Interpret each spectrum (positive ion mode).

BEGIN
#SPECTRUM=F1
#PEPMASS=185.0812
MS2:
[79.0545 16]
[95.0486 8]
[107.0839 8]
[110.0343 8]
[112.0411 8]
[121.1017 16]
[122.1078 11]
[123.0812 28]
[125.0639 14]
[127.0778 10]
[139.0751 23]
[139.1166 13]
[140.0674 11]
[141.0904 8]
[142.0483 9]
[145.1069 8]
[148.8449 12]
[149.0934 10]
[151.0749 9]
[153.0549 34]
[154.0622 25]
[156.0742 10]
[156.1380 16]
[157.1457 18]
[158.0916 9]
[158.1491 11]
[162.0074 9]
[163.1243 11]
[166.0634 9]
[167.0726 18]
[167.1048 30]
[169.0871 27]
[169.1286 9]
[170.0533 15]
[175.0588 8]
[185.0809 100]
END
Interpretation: Losses from the precursor: CH4O to 153.0549, CO2 to 141.0904, CH2O2 to 139.0751. Ion formula C9H13O4+; adduct and structure open. Possibly formed in the source. Retention 154 s.

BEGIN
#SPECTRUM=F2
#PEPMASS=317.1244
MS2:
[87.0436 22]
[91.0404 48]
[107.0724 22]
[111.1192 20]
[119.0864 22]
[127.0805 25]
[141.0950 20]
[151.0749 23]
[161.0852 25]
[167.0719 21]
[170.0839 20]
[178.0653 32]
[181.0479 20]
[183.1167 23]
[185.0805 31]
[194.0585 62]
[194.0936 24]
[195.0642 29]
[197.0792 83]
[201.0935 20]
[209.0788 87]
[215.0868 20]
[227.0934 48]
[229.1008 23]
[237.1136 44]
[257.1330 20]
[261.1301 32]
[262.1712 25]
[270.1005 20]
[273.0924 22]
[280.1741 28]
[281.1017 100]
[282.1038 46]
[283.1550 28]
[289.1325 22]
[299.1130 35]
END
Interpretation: Losses from the precursor: H2O to 299.1130, 2 H2O to 281.1017, C5H8O4 to 185.0805. Tentative composition C14H21O8+. A better scan would help confirm this. Retention 154 s.

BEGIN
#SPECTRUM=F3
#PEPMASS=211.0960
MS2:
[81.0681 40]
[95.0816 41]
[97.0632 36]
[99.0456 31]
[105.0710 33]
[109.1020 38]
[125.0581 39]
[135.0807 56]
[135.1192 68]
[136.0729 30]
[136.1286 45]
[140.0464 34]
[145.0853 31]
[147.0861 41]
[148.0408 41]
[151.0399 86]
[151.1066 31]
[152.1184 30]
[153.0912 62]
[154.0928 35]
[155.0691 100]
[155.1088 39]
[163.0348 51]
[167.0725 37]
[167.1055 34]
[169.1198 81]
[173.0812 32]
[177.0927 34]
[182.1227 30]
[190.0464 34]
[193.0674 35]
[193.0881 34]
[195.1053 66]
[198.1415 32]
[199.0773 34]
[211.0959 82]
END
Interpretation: Losses from the precursor: CO2 to 167.1055. Tentative composition C11H15O4+. Retention 155 s.

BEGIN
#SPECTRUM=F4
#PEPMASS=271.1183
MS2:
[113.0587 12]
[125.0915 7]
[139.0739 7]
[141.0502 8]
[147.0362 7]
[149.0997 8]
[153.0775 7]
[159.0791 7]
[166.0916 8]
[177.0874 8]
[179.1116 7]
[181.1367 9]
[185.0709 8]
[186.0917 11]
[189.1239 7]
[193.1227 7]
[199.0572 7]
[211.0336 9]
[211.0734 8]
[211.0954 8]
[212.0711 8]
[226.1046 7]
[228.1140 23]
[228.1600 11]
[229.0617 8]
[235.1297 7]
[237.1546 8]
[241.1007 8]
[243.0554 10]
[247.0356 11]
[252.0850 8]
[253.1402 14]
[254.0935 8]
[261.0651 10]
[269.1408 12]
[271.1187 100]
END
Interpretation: Tentative composition C13H19O6+. The call may need more than this one scan. Retention 155 s.

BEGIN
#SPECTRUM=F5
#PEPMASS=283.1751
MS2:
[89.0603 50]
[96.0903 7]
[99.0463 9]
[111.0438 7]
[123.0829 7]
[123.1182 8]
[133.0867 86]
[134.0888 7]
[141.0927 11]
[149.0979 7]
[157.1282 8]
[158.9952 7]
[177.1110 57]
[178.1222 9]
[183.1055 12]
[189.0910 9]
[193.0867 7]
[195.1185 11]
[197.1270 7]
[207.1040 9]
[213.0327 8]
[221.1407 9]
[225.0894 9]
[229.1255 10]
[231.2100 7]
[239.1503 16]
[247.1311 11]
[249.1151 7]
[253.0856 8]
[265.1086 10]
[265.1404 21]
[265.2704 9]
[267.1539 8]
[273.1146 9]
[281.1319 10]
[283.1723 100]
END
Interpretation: Fragments with one fitting formula: 133.0867 C6H13O3+, 89.0603 C4H9O2+. Formula candidates: C12H27O7+ 0.20. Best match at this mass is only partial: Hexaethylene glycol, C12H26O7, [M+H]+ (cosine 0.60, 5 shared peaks). Retention 155 s.

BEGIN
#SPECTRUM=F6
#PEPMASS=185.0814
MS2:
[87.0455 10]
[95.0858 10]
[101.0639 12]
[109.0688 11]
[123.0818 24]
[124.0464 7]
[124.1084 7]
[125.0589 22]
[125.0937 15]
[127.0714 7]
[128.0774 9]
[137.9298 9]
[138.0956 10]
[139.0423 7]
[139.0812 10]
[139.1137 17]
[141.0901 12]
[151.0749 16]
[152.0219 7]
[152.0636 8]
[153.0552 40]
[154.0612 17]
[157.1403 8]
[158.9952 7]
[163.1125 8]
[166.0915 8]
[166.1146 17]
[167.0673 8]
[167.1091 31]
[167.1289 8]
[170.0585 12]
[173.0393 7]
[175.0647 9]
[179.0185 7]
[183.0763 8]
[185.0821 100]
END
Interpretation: Losses from the precursor: CH4O to 153.0552, C2H4O2 to 125.0589. Ion formula C9H13O4+; adduct and structure open. Possibly formed in the source. Retention 156 s.

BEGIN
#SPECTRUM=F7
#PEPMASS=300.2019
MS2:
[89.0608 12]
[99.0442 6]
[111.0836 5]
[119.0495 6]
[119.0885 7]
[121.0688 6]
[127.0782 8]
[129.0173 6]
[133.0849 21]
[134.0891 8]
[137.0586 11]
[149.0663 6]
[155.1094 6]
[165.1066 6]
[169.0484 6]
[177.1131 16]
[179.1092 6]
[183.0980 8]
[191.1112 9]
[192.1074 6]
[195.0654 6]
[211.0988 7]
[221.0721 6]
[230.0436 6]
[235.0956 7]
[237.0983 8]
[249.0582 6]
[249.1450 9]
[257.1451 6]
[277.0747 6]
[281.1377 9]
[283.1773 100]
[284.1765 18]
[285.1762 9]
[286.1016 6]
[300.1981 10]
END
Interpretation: Ion formula C12H30NO7+; adduct and structure open. A better scan would help confirm this. Retention 154 s.

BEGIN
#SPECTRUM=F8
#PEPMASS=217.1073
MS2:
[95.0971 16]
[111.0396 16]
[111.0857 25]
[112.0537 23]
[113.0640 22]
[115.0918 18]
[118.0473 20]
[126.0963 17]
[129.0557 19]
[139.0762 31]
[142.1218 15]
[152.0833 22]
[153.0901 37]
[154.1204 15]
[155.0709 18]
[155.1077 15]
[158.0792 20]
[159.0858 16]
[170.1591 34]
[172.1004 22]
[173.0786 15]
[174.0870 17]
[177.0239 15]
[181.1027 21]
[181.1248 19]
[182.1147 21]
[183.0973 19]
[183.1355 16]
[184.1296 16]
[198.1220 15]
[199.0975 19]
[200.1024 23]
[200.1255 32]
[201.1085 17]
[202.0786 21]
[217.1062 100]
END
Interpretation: Losses from the precursor: H2O to 199.0975, CH2O2 + H2O to 153.0901. Tentative composition C10H17O5+. Much of the strong signal is not assigned to this ion. Retention 153 s.

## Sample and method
Listed for the study as a whole: Homo sapiens, environmental samples
Mass spectrometer: maXis
Preparation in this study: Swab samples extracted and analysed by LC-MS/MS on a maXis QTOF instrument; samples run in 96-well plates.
Material: house wall surface
Study: Amazon skin and environmental samples
Tags: Amazon, skin, environment
